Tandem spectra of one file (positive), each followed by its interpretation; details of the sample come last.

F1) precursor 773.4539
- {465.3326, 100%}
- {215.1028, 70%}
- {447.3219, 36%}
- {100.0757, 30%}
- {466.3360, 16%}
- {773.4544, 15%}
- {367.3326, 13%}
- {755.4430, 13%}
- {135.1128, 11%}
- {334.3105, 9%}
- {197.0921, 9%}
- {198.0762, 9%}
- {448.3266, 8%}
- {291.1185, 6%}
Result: Mass differences fit H2O to 755.4430. By mass alone: 135.1128 C5H15N2O2+, 100.0757 C5H10NO+. No formula scored well. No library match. RT = 402 s

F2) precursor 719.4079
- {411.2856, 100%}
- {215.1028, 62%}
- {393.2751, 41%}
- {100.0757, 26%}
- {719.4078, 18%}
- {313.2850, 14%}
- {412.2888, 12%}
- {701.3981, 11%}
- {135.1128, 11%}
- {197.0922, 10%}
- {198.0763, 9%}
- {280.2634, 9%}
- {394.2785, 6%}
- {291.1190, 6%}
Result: Mass differences fit H2O to 701.3981. By mass alone: 135.1128 C5H15N2O2+, 100.0757 C5H10NO+. Candidate ion formulas, none certain: C33H59N4O13+ (97% of fragment height). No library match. RT = 346 s

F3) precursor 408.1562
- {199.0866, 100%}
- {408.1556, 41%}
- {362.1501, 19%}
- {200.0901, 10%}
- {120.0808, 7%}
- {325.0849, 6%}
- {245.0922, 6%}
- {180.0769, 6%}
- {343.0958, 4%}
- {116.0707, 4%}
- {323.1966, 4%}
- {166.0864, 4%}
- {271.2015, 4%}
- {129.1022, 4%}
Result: Mass differences fit CH2O2 to 362.1501. By mass alone: 120.0808 C8H10N+. Candidate ion formulas, none certain: C17H27N3NaO5S+ (91% of fragment height). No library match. RT = 139 s

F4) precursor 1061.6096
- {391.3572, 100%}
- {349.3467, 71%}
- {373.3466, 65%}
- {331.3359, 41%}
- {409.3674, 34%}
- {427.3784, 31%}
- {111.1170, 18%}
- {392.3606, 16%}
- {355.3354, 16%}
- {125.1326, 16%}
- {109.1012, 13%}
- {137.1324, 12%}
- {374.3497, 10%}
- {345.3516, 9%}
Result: By mass alone: 137.1324 C10H17+, 125.1326 C9H17+, 111.1170 C8H15+, 109.1012 C8H13+. No formula scored well. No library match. RT = 331 s

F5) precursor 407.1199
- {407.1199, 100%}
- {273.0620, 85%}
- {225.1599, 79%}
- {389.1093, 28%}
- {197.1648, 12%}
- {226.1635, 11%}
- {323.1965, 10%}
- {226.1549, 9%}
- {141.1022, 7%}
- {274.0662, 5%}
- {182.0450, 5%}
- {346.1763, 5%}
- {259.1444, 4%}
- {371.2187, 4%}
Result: C17H19N4O8+; most likely C17H18N4O8 as [M+H]+. No structure assigned. RT = 93 s

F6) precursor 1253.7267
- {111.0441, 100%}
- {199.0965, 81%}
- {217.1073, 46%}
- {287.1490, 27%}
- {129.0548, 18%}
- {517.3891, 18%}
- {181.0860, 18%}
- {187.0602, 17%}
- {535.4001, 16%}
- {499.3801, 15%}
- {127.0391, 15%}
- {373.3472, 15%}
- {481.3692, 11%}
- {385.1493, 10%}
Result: Ion formula probably C62H109O25+. Confidence 0.64. RT = 496 s.
Peak formulas, by exact mass: 517.3891 = C32H53O5+; 499.3801 = C32H51O4+; 481.3692 = C32H49O3+; 385.1493 = C18H25O9+; 373.3472 = C26H45O+; 287.1490 = C14H23O6+; 217.1073 = C10H17O5+; 199.0965 = C10H15O4+; 187.0602 = C8H11O5+; 181.0860 = C10H13O3+; 129.0548 = C6H9O3+; 127.0391 = C6H7O3+; 111.0441 = C6H7O2+
Structure candidates for C62H108O25 [M+H]+, most likely first: 0.18 CCCCCCCCCCCC(=O)OC1C(OC2C(C)OC3OC4C(OC(CCCCC)CCCCCCCCCC(=O)OC3C2O)OC(C)C(O)C4O)OC(C)C(OC2OC(C)C(OC(=O)CCC)C(O)C2OC2OC(CO)C(O)C(O)C2O)C1O; 0.04 Purginoside IV, CCCCCCCCCC(=O)OC1C(OC2C(C)OC3OC4C(OC(CCCCC)CCCCCCCCCC(=O)OC3C2O)OC(C)C(O)C4O)OC(C)C(OC2OC(C)C(OC(=O)CCCCC)C(O)C2O)C1OC1OC(CO)C(O)C(O)C1O; 0.78 none of these

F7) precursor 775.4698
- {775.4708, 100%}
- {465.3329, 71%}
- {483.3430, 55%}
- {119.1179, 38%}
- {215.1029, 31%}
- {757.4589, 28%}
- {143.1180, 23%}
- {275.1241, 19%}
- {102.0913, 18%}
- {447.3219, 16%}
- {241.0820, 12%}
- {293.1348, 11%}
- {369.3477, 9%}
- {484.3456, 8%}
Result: Mass differences fit H2O to 757.4589. By mass alone: 143.1180 C7H15N2O+, 119.1179 C5H15N2O+, 102.0913 C5H12NO+. No formula scored well. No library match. RT = 388 s

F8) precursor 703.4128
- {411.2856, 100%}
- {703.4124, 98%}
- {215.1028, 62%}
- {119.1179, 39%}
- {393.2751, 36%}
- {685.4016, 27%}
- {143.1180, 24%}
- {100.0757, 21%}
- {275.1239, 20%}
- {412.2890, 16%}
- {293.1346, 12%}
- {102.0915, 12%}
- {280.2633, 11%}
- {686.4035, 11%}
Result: Mass differences fit H2O to 685.4016. By mass alone: 143.1180 C7H15N2O+, 119.1179 C5H15N2O+, 102.0915 C5H12NO+, 100.0757 C5H10NO+. Candidate ion formulas, none certain: C33H59N4O12+ (96% of fragment height). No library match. RT = 338 s

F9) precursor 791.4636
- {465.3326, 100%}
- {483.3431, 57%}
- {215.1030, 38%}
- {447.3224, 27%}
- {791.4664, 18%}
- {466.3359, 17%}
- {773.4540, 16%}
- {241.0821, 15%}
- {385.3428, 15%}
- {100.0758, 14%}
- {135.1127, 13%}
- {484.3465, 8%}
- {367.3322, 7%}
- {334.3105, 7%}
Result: Mass differences fit H2O to 773.4540. By mass alone: 135.1127 C5H15N2O2+, 100.0758 C5H10NO+. No formula scored well. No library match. RT = 397 s

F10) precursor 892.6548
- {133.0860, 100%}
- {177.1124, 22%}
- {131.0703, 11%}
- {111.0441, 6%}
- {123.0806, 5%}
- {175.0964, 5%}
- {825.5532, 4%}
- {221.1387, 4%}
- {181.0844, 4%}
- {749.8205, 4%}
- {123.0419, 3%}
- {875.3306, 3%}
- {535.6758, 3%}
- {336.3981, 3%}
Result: Tentatively CCCCCCCCCCCCCCOCCOCCOCCOCCOCCOCCOCCOCCOCCOCCOCCOCCOCCOCCOCCO or a related isomer (C44H90O16, [M+NH4]+). Confidence 0.51. RT = 487 s.
Peak formulas, by exact mass: 177.1124 = C8H17O4+; 175.0964 = C8H15O4+; 133.0860 = C6H13O3+; 131.0703 = C6H11O3+; 123.0806 = C8H11O+; 111.0441 = C6H7O2+
Structure candidates for C44H90O16 [M+NH4]+, most likely first: 0.36 CCCCCCCCCCCCCCOCCOCCOCCOCCOCCOCCOCCOCCOCCOCCOCCOCCOCCOCCOCCO; 0.64 none of these

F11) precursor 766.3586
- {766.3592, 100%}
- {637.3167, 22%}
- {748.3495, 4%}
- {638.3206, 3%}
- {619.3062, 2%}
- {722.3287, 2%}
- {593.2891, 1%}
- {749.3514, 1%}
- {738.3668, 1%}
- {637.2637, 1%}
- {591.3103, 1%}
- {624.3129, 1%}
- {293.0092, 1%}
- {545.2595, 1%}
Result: Mass differences fit H2O to 748.3495, C5H7NO3 to 637.3167. No formula scored well. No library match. RT = 229 s

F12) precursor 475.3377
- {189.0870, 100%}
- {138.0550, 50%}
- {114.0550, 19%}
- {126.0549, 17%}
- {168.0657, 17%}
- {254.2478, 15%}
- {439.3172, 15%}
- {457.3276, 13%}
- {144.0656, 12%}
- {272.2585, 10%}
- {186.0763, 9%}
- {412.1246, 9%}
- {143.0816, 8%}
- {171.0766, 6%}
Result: C24H47N2O7+; most likely C24H46N2O7 as [M+H]+. No structure assigned. Confidence 0.83. RT = 403 s.
Peak formulas, by exact mass: 457.3276 = C24H45N2O6+ loss of H2O; 439.3172 = C24H43N2O5+ loss of 2 H2O; 272.2585 = C16H34NO2+; 254.2478 = C16H32NO+; 189.0870 = C7H13N2O4+; 186.0763 = C8H12NO4+; 171.0766 = C7H11N2O3+; 168.0657 = C8H10NO3+; 144.0656 = C6H10NO3+; 143.0816 = C6H11N2O2+; 138.0550 = C7H8NO2+; 126.0549 = C6H8NO2+; 114.0550 = C5H8NO2+
Structure candidates for C24H46N2O7 [M+H]+, most likely first: 0.05 CCCCCCCCCCCCCCC(O)CC(=O)NC(C(=O)NC(CO)C(=O)O)C(C)O (in silico); 0.04 CC(C)CCCCCCCCCCCC(O)CC(=O)NC(CO)C(=O)NC(C(=O)O)C(C)O (in silico); 0.04 CCCCCCCCCCCCCCC(O)CC(=O)NC(CO)C(=O)NC(C(=O)O)C(C)O (in silico); 0.87 none of these

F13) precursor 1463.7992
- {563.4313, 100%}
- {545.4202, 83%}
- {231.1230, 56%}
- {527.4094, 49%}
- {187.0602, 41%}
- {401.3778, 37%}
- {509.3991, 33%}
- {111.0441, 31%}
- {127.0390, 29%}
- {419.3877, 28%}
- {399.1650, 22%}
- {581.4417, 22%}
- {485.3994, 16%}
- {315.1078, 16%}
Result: Ion formula probably C72H111N12O20+. A better scan would help confirm this. Confidence 0.74. RT = 412 s.
Peak formulas, by exact mass: 509.3991 = C34H53O3+; 485.3994 = C32H53O3+; 419.3877 = C28H51O2+; 401.3778 = C28H49O+; 231.1230 = C11H19O5+; 187.0602 = C8H11O5+; 127.0390 = C6H7O3+; 111.0441 = C6H7O2+

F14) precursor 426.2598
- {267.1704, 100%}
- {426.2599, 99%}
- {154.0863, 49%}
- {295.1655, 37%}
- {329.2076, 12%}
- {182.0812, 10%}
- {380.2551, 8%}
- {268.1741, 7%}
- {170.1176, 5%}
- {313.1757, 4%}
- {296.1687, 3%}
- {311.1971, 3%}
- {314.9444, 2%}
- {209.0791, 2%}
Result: C21H36N3O6+; most likely C21H35N3O6 as [M+H]+. No structure assigned. Confidence 0.84. RT = 264 s.
Peak formulas, by exact mass: 426.2599 = precursor; 380.2551 = C20H34N3O4+ loss of CH2O2; 329.2076 = C16H29N2O5+ loss of C5H7NO; 313.1757 = C15H25N2O5+; 295.1655 = C15H23N2O4+; 267.1704 = C14H23N2O3+; 182.0812 = C9H12NO3+; 170.1176 = C9H16NO2+; 154.0863 = C8H12NO2+

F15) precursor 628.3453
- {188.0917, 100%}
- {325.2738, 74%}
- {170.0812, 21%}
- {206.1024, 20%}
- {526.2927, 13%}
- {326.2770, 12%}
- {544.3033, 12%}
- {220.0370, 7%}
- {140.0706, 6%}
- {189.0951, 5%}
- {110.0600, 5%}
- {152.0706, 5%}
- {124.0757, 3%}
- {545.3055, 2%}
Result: C28H55NO12P+; most likely C28H54NO12P as [M+H]+. No structure assigned. Confidence 0.84. RT = 417 s.
Peak formulas, by exact mass: 544.3033 = C27H47NO8P+ loss of CH8O4; 526.2927 = C27H45NO7P+; 325.2738 = C20H37O3+; 220.0370 = C7H11NO5P+; 206.1024 = C8H16NO5+; 188.0917 = C8H14NO4+; 170.0812 = C8H12NO3+; 152.0706 = C8H10NO2+; 140.0706 = C7H10NO2+; 110.0600 = C6H8NO+

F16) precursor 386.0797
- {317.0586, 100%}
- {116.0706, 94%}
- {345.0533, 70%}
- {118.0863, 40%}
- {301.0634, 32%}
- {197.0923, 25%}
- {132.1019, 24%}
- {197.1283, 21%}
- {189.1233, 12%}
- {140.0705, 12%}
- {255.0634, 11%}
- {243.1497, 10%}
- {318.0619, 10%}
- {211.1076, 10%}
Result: By mass alone: 140.0705 C7H10NO2+, 132.1019 C6H14NO2+, 118.0863 C5H12NO2+, 116.0706 C5H10NO2+. No formula scored well. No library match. RT = 161 s

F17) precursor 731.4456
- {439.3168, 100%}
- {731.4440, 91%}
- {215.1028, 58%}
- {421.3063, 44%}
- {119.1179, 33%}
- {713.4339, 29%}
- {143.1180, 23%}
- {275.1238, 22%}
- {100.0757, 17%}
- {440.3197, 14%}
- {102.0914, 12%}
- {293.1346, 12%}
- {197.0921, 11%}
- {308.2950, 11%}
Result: Mass differences fit H2O to 713.4339. By mass alone: 143.1180 C7H15N2O+, 119.1179 C5H15N2O+, 102.0914 C5H12NO+, 100.0757 C5H10NO+. Candidate ion formulas, none certain: C36H59N8O8+ (97% of fragment height). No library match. RT = 380 s

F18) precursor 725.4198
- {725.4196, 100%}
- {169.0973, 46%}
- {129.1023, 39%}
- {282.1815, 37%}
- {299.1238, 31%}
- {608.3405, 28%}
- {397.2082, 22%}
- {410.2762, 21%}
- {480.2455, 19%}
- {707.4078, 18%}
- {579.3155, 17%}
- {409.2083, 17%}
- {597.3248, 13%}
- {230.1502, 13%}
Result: Mass differences fit H2O to 707.4078. By mass alone: 169.0973 C8H13N2O2+, 129.1023 C6H13N2O+. No formula scored well. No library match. RT = 154 s

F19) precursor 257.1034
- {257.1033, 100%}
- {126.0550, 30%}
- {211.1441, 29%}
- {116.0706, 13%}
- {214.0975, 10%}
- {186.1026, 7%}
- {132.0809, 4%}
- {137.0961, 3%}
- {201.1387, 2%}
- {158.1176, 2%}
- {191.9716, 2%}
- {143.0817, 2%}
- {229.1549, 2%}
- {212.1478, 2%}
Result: Ion formula probably C13H13N4O2+. Confidence 0.66. RT = 166 s.
Peak formulas, by exact mass: 257.1033 = precursor; 214.0975 = C12H12N3O+ loss of HNCO; 186.1026 = C11H12N3+ loss of C2HNO2; 132.0809 = C9H10N+; 126.0550 = C6H8NO2+
Structure candidates for C13H12N4O2 [M+H]+, most likely first: 0.29 Lumiflavin, Cc1cc2nc3c(O)nc(=O)nc-3n(C)c2cc1C; 0.71 none of these

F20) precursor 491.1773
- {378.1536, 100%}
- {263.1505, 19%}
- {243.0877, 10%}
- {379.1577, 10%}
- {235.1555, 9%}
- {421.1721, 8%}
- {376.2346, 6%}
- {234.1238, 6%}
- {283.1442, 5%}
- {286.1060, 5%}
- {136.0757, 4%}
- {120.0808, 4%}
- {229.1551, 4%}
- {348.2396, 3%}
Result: Candidate ion formulas, none certain: C22H27N4O9+ (92% of fragment height). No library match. RT = 167 s

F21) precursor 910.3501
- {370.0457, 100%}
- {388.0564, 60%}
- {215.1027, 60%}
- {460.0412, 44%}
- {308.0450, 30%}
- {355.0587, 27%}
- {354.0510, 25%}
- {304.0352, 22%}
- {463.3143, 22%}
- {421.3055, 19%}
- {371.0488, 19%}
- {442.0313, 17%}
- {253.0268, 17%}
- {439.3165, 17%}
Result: No formula scored well. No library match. RT = 419 s

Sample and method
Source: Chryseobacterium sp. YR485
Instrument: Q Exactive
Sample: material: culture supernatant; medium: R2A; method: C18 reverse phase, positive mode, Q Exactive; extract: methanol-water (1:1); strain: Chryseobacterium sp. YR485
Title: Populus trees 153 microbial isolates
Repository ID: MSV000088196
